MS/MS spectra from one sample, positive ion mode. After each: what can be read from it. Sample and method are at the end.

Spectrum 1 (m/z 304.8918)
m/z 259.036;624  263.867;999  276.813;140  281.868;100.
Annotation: Likely inorganic or metal-containing ion. Observed at 0.4 min. Collision energy 35.

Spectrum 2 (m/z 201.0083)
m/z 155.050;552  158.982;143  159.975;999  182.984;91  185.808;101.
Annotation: Likely inorganic or metal-containing ion. Observed at 0.4 min. Collision energy 35.

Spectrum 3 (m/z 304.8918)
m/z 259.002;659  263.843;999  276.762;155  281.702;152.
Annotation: Likely inorganic or metal-containing ion. Observed at 0.5 min. Collision energy 35.

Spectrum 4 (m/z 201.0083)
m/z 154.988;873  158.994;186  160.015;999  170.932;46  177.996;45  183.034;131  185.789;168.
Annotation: Likely inorganic or metal-containing ion. A better scan would help confirm this. Observed at 0.3 min. Collision energy 35.

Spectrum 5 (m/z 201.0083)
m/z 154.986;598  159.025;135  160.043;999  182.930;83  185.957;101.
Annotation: Likely inorganic or metal-containing ion. A better scan would help confirm this. Observed at 0.5 min. Collision energy 35.

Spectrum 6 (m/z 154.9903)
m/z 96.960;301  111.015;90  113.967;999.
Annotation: Likely inorganic or metal-containing ion. Observed at 0.5 min. Collision energy 35.

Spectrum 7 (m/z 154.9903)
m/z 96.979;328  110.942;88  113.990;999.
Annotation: Likely inorganic or metal-containing ion. A better scan would help confirm this. Observed at 0.5 min. Collision energy 35.

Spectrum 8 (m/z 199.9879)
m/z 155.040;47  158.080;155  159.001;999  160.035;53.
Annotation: Likely inorganic or metal-containing ion. A better scan would help confirm this. Observed at 0.4 min. Collision energy 35.

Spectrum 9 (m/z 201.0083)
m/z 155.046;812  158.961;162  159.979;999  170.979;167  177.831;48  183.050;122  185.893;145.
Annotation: Likely inorganic or metal-containing ion. A better scan would help confirm this. Observed at 0.4 min. Collision energy 35.

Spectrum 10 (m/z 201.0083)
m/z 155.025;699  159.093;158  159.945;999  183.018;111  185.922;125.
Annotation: Likely inorganic or metal-containing ion. A better scan would help confirm this. Observed at 0.4 min. Collision energy 35.

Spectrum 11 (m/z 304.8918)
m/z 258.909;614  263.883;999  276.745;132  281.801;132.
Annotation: Likely inorganic or metal-containing ion. Observed at 0.3 min. Collision energy 35.

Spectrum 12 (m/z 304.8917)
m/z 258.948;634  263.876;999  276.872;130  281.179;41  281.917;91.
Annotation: Likely inorganic or metal-containing ion. Observed at 0.3 min. Collision energy 35.

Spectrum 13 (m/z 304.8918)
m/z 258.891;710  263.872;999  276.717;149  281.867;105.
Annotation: Likely inorganic or metal-containing ion. Observed at 0.5 min. Collision energy 35.

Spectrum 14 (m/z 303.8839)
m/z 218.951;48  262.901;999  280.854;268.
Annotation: Likely inorganic or metal-containing ion. Observed at 0.4 min. Collision energy 35.

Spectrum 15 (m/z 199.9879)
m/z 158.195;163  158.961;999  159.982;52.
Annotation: Likely inorganic or metal-containing ion. Observed at 0.5 min. Collision energy 35.

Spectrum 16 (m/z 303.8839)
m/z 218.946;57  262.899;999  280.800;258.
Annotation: Likely inorganic or metal-containing ion. Observed at 0.4 min. Collision energy 35.

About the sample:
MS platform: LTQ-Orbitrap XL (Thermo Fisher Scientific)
Sample metadata: a blank or control run
Title: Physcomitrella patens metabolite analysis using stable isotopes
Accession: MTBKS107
